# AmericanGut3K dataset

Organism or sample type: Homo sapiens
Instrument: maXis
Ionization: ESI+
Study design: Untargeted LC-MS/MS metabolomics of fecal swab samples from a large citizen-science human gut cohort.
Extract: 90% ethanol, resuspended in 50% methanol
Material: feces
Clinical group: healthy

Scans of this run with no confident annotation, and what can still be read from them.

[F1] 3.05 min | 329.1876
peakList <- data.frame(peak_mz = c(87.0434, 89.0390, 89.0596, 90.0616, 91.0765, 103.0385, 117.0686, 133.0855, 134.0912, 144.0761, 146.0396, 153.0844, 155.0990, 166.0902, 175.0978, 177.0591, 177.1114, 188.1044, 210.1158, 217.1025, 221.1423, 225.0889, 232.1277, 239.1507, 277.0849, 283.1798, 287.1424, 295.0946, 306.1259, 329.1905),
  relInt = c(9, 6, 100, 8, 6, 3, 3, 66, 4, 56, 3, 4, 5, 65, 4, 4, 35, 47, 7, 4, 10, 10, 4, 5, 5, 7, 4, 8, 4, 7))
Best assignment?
Ion formula probably C19H25N2O3+. A better scan would help confirm this. Some main peaks are unassigned, so the spectrum may be mixed.

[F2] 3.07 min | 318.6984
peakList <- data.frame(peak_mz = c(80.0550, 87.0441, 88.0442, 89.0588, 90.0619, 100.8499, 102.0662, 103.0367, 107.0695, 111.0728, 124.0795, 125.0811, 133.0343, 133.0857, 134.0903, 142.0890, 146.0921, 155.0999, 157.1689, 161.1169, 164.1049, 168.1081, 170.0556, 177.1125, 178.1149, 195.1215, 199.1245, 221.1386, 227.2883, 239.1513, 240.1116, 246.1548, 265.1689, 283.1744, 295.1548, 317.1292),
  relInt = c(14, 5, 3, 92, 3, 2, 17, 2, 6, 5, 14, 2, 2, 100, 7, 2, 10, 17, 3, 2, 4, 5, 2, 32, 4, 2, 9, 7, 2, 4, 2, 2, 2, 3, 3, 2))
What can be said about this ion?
Fragments with one fitting formula: 107.0695 C4H11O3+, 89.0588 C4H9O2+, 87.0441 C4H7O2+.

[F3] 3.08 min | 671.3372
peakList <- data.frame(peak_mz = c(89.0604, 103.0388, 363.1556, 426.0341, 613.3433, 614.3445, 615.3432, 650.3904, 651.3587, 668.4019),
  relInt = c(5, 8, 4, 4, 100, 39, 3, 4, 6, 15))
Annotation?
Ion formula probably C35H52NaO11+. A better scan would help confirm this.

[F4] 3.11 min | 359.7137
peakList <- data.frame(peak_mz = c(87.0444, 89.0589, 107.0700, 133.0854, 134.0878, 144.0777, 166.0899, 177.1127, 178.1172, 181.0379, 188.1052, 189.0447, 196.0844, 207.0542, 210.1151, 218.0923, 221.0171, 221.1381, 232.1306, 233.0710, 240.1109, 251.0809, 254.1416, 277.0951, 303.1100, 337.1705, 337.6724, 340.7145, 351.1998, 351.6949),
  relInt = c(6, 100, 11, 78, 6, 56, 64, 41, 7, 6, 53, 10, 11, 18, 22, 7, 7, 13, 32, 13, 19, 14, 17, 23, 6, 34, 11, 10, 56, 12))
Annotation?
Fragments with one fitting formula: 107.0700 C4H11O3+, 89.0589 C4H9O2+, 87.0444 C4H7O2+.

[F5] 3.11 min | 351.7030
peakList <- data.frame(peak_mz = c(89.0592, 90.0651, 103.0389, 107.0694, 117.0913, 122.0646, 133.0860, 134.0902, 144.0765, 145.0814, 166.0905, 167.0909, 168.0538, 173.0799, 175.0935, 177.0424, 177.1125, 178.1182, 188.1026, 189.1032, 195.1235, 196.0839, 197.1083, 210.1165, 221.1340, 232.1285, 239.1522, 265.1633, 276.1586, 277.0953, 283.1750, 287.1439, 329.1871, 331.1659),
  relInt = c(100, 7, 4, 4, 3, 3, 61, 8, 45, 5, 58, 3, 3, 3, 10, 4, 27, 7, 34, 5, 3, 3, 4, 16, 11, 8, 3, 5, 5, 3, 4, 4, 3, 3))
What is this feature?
Fragments with one fitting formula: 133.0860 C6H13O3+, 89.0592 C4H9O2+.

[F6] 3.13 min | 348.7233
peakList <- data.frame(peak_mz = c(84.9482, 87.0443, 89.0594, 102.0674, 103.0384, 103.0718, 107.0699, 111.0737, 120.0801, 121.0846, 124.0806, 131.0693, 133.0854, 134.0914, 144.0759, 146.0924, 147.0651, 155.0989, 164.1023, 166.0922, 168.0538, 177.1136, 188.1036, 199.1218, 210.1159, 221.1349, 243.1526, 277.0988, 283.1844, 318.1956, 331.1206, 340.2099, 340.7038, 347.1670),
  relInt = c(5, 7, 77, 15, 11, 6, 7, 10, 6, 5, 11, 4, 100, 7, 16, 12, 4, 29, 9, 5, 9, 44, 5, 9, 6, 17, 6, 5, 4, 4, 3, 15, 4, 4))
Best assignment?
Fragments with one fitting formula: 144.0759 C5H10N3O2+, 120.0801 C8H10N+, 107.0699 C4H11O3+, 103.0384 C4H7O3+, 89.0594 C4H9O2+, 87.0443 C4H7O2+.

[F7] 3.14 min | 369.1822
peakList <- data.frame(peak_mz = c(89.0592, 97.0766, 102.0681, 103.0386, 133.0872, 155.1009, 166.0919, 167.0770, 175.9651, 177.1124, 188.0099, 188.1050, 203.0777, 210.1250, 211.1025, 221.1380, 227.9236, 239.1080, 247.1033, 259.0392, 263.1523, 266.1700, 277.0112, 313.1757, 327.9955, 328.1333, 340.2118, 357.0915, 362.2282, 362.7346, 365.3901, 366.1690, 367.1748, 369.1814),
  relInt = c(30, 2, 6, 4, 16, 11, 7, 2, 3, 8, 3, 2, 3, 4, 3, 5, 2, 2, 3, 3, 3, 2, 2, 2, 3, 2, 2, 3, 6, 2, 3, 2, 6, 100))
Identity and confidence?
The ion is C21H25N2O4+. A better scan would help confirm this.

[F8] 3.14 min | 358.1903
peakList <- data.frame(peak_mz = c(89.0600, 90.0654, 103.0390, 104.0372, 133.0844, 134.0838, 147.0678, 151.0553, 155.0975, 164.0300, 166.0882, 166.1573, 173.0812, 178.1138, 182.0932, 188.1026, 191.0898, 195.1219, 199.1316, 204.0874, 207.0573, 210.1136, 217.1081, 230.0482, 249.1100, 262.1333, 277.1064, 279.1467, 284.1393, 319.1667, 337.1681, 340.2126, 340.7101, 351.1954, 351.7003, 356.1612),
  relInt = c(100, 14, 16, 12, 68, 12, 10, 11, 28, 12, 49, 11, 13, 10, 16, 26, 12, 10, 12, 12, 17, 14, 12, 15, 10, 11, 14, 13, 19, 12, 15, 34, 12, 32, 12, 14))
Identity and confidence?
Fragments with one fitting formula: 103.0390 C4H7O3+, 89.0600 C4H9O2+.

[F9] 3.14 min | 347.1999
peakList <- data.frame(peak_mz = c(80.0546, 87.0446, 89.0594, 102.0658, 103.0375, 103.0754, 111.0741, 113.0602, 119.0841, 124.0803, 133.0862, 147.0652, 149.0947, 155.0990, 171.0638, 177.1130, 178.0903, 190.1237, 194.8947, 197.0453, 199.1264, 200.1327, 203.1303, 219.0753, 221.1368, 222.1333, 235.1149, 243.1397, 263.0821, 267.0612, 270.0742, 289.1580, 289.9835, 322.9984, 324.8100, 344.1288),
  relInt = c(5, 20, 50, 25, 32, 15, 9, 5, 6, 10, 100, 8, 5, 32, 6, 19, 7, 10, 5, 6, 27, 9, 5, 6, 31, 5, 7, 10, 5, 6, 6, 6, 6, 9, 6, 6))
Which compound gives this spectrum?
Probably not a sample metabolite as such: magnesium adduct ion, MgC18H31N2OS+. Confidence 0.64.

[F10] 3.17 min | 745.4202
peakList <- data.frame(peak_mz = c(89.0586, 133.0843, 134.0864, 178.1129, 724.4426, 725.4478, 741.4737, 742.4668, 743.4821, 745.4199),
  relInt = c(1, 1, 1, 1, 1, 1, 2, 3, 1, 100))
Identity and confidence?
Ion formula probably C32H66NaO17+. A better scan would help confirm this.

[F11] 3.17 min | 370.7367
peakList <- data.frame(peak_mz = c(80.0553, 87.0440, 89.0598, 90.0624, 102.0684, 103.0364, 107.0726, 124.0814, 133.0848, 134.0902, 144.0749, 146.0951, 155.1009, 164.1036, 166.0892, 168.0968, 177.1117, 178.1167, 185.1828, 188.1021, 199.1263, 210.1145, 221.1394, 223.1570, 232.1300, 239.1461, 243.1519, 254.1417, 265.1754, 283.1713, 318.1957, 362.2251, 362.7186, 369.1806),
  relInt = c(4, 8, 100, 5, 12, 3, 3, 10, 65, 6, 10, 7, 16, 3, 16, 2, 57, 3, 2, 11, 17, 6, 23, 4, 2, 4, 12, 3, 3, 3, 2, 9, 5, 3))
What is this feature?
Fragments with one fitting formula: 89.0598 C4H9O2+, 87.0440 C4H7O2+.

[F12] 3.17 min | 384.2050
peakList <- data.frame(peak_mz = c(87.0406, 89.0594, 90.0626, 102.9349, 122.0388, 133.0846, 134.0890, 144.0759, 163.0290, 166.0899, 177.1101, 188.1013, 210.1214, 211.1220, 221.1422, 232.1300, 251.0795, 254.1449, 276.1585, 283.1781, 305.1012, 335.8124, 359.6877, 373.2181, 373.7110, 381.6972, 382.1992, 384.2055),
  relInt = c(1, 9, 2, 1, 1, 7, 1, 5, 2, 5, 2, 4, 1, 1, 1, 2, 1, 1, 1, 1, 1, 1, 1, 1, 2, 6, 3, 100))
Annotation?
Fragments with one fitting formula: 144.0759 C5H10N3O2+, 89.0594 C4H9O2+.

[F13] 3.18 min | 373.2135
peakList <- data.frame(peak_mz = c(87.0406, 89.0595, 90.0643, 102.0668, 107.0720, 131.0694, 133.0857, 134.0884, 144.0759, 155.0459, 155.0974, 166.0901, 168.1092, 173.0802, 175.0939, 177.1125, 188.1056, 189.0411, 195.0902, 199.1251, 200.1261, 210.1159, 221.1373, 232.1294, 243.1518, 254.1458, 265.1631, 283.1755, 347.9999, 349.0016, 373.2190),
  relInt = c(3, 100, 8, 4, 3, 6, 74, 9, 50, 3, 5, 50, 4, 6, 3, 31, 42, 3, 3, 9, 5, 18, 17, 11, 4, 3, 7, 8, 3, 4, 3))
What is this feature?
Probably not a sample metabolite as such: magnesium adduct ion, MgC11H33N4O8+. Confidence 0.58.

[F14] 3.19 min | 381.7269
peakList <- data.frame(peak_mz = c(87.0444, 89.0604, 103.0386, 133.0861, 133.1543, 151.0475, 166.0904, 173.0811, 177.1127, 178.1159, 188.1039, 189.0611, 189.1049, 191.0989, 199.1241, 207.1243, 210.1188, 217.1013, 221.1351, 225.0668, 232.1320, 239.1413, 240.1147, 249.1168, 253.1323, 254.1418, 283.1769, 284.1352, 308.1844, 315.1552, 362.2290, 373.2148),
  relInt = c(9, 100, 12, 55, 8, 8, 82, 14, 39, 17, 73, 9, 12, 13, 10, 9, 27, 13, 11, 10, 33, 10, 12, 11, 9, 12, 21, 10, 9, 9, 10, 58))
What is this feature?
Fragments with one fitting formula: 133.0861 C6H13O3+, 103.0386 C4H7O3+, 89.0604 C4H9O2+, 87.0444 C4H7O2+.

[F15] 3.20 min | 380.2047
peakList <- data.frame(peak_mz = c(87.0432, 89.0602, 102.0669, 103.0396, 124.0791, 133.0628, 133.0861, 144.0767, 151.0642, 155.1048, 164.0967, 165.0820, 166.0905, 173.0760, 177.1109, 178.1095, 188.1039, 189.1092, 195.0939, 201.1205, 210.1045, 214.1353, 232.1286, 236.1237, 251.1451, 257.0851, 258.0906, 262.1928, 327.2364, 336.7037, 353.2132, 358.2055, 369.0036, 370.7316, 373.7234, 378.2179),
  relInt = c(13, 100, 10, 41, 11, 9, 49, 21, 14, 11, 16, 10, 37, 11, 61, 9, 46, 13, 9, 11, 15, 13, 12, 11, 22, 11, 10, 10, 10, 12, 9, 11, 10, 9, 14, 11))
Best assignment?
Ion formula probably C20H30NO6+. A better scan would help confirm this. Confidence 0.72.
Fragment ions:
- 214.1353 C15H18O+•
- 177.1109 C8H17O4+
- 133.0861 C6H13O3+
- 103.0396 C4H7O3+
- 89.0602 C4H9O2+
- 87.0432 C4H7O2+

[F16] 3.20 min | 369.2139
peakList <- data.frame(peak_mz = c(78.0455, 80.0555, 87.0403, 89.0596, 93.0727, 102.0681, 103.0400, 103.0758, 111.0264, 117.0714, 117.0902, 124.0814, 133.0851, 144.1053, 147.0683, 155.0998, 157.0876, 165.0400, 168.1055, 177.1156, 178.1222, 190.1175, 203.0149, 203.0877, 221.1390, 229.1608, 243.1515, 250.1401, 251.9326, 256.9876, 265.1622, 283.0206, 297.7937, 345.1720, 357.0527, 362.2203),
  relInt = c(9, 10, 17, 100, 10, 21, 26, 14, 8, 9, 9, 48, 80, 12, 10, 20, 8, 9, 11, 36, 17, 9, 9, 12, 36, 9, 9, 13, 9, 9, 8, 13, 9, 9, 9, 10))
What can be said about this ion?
Probably not a sample metabolite as such: magnesium adduct ion, MgC15H36NO5Cl+. Confidence 0.52.
